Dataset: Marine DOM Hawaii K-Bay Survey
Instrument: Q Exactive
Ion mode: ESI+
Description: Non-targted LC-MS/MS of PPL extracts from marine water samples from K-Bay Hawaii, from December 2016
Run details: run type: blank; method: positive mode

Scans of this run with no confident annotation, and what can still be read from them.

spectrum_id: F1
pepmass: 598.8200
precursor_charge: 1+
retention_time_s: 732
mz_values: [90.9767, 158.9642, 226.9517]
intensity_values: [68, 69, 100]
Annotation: Reads as inorganic or metal-containing ion. (p = 0.80)

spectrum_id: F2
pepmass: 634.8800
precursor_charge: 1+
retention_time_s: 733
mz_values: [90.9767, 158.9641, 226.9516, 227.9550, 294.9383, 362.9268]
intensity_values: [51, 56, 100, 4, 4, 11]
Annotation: Reads as inorganic or metal-containing ion. (p = 0.80)

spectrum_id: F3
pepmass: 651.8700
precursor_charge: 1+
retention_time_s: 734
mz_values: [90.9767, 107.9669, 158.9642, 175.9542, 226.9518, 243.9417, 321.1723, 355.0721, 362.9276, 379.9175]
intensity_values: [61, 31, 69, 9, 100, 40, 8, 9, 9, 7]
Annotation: Reads as inorganic or metal-containing ion. (p = 0.80)

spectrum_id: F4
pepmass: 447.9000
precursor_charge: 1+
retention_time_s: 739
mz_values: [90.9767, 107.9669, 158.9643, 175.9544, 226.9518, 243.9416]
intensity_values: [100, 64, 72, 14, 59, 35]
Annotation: Reads as inorganic or metal-containing ion. (p = 0.80)

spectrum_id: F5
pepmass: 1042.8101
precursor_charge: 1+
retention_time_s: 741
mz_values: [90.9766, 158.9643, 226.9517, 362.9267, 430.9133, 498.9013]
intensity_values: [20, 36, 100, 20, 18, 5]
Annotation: Likely salt cluster ion: C15H11O26F6Na14+. (p = 0.90)

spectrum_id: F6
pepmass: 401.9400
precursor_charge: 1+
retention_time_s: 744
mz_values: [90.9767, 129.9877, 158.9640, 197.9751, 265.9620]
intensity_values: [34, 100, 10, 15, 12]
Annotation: Reads as inorganic or metal-containing ion. (p = 0.80)

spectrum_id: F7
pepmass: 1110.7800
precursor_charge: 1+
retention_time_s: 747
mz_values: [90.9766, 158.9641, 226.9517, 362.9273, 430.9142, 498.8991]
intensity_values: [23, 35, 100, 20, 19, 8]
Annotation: Likely salt cluster ion: C16H12O28F6Na15+. (p = 0.89)

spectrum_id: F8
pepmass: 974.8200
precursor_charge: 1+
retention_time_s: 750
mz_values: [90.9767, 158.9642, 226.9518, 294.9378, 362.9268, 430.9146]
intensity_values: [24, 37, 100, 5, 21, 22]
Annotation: Likely salt cluster ion: C14H10O24F6Na13+. (p = 0.88)

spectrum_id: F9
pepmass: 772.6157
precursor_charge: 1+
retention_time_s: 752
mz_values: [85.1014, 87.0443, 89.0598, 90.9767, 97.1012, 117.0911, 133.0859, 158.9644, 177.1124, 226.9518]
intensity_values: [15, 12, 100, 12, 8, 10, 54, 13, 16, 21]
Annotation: [M+NH4]+ of C40H82O12; probably CCCCCCCCCCCCCCCCCCOCCOCCOCCOCCOCCOCCOCCOCCOCCOCCOCCO or a near isomer. (p = 0.72).
Possible structures for C40H82O12 [M+NH4]+ (probability): CCCCCCCCCCCCCCCCCCOCCOCCOCCOCCOCCOCCOCCOCCOCCOCCOCCO 0.72; other 0.28
Peak formulas, by exact mass: 177.1124 = C8H17O4+; 133.0859 = C6H13O3+; 117.0911 = C6H13O2+; 97.1012 = C7H13+; 89.0598 = C4H9O2+; 87.0443 = C4H7O2+; 85.1014 = C6H13+

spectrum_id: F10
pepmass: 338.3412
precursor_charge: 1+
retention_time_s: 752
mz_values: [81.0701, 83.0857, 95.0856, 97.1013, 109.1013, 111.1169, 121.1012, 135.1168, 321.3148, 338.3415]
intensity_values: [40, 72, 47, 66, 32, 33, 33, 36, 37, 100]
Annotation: Ion C22H44NO+, likely [M+H]+ of C22H43NO; structure open. Likely class: Fatty Acyls. (p = 0.97).
Peak formulas, by exact mass: 338.3415 = C22H44NO+ (precursor); 321.3148 = C22H41O+; 135.1168 = C10H15+; 121.1012 = C9H13+; 111.1169 = C8H15+; 109.1013 = C8H13+; 97.1013 = C7H13+; 95.0856 = C7H11+; 83.0857 = C6H11+; 81.0701 = C6H9+

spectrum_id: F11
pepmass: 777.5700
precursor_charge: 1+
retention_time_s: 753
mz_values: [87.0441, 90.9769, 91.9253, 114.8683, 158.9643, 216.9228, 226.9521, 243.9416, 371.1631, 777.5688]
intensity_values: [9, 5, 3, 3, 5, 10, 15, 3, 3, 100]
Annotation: Ion formula C40H82NaO12+; adduct and structure open. This ion alone may not settle the call.

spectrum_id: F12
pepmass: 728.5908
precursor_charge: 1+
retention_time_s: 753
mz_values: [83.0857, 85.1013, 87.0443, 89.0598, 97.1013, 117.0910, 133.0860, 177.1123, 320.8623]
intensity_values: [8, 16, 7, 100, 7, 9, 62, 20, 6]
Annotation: Tentatively CCCCCCCCCCCCCCCCCCOCCOCCOCCOCCOCCOCCOCCOCCOCCOCCO or a related isomer (C38H78O11, [M+NH4]+). (p = 0.52).
Possible structures for C38H78O11 [M+NH4]+ (probability): CCCCCCCCCCCCCCCCCCOCCOCCOCCOCCOCCOCCOCCOCCOCCOCCO 0.52; other 0.48
Peak formulas, by exact mass: 117.0910 = C6H13O2+; 97.1013 = C7H13+; 87.0443 = C4H7O2+; 85.1013 = C6H13+; 83.0857 = C6H11+

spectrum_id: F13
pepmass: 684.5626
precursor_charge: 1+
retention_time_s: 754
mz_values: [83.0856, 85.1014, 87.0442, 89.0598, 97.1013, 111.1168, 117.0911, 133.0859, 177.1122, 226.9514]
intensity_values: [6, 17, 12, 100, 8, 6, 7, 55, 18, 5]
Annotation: [M+NH4]+ of C36H74O10; probably CCCCCCCCCCCCCCCCCCOCCOCCOCCOCCOCCOCCOCCOCCOCCO or a near isomer. (p = 0.72).
Possible structures for C36H74O10 [M+NH4]+ (probability): CCCCCCCCCCCCCCCCCCOCCOCCOCCOCCOCCOCCOCCOCCOCCO 0.72; other 0.28
Peak formulas, by exact mass: 117.0911 = C6H13O2+; 111.1168 = C8H15+; 97.1013 = C7H13+; 87.0442 = C4H7O2+; 85.1014 = C6H13+; 83.0856 = C6H11+

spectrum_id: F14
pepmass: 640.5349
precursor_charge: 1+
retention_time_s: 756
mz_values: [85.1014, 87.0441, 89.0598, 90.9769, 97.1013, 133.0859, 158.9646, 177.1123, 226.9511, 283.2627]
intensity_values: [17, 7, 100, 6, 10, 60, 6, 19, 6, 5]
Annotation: Tentatively CCCCCCCCCCCCCCCCCCOCCOCCOCCOCCOCCOCCOCCOCCO or a related isomer (C34H70O9, [M+NH4]+). (p = 0.61).
Possible structures for C34H70O9 [M+NH4]+ (probability): CCCCCCCCCCCCCCCCCCOCCOCCOCCOCCOCCOCCOCCOCCO 0.61; other 0.39
Peak formulas, by exact mass: 283.2627 = C18H35O2+; 97.1013 = C7H13+; 87.0441 = C4H7O2+; 85.1014 = C6H13+

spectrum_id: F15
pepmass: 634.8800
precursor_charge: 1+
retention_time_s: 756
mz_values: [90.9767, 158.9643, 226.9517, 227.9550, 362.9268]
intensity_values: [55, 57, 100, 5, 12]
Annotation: Reads as inorganic or metal-containing ion. (p = 0.80)

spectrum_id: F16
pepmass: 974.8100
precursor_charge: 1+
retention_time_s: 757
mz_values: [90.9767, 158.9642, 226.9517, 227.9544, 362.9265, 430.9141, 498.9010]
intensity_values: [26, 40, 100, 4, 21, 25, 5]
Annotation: Likely salt cluster ion: C14H10O24F6Na13+. (p = 0.88)

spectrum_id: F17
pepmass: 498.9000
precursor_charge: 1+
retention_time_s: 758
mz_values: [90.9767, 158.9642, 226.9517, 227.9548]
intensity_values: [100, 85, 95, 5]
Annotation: Likely salt cluster ion: C7H3O10F6Na6+. (p = 0.96)

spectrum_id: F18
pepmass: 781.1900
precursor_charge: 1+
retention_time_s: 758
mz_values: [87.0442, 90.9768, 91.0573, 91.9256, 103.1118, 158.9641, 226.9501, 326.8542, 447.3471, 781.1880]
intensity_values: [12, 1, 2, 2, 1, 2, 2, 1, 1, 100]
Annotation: Formula: undetermined. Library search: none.

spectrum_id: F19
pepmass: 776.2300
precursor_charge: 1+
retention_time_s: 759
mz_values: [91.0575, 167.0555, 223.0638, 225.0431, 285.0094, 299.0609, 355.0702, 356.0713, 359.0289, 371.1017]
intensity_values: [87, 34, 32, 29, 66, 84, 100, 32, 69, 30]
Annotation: Reads as siloxane background ion. (p = 0.95)

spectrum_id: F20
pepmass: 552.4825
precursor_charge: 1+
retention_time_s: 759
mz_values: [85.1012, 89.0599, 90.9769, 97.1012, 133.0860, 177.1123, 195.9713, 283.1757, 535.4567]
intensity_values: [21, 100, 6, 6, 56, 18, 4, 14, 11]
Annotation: Tentatively CCCCCCCCCCCCCCCCCCOCCOCCOCCOCCOCCOCCO or a related isomer (C30H62O7, [M+NH4]+). (p = 0.63).
Possible structures for C30H62O7 [M+NH4]+ (probability): CCCCCCCCCCCCCCCCCCOCCOCCOCCOCCOCCOCCO 0.63; other 0.37
Peak formulas, by exact mass: 535.4567 = C30H63O7+; 283.1757 = C12H27O7+; 97.1012 = C7H13+; 85.1012 = C6H13+

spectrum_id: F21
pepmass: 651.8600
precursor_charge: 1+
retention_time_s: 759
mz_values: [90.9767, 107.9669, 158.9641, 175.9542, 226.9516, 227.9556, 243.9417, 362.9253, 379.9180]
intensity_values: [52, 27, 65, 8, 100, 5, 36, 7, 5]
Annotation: Reads as inorganic or metal-containing ion. (p = 0.80)

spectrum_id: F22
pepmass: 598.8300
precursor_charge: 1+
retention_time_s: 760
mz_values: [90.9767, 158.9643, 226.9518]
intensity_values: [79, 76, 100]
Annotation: Reads as inorganic or metal-containing ion. (p = 0.80)

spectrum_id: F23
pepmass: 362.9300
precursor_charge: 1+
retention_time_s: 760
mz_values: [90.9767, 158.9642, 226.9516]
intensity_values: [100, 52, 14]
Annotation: Likely salt cluster ion: C2H9O10SNa6+. (p = 0.97)

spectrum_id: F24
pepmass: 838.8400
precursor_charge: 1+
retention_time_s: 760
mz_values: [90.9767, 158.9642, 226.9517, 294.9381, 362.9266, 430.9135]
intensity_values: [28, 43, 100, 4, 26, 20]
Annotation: Likely salt cluster ion: C12H8O20F6Na11+. This scan alone may not settle the call. (p = 0.85)

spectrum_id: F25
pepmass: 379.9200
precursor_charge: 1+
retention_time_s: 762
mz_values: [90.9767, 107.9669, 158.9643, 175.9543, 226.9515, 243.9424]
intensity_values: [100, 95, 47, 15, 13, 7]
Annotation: Reads as inorganic or metal-containing ion. (p = 0.80)

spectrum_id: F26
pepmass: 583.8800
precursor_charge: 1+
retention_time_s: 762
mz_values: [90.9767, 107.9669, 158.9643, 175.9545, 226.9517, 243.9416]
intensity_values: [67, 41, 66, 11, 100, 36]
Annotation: Reads as inorganic or metal-containing ion. (p = 0.80)

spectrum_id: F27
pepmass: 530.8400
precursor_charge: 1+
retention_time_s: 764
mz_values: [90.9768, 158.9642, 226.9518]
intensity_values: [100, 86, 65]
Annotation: Likely salt cluster ion: C5H9O12Cl2Na7K+. (p = 0.85)

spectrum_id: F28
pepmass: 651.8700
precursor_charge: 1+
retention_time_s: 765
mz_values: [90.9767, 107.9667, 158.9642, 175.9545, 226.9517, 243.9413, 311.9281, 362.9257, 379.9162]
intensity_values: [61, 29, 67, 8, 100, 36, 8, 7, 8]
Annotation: Reads as inorganic or metal-containing ion. (p = 0.80)

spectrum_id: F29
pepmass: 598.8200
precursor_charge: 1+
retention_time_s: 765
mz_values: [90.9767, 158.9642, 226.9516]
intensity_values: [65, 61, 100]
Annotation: Reads as inorganic or metal-containing ion. (p = 0.80)

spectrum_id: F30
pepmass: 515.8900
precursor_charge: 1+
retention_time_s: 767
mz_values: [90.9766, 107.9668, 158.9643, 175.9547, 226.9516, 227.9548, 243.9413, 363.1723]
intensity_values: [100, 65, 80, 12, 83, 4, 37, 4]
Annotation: Reads as inorganic or metal-containing ion. (p = 0.80)
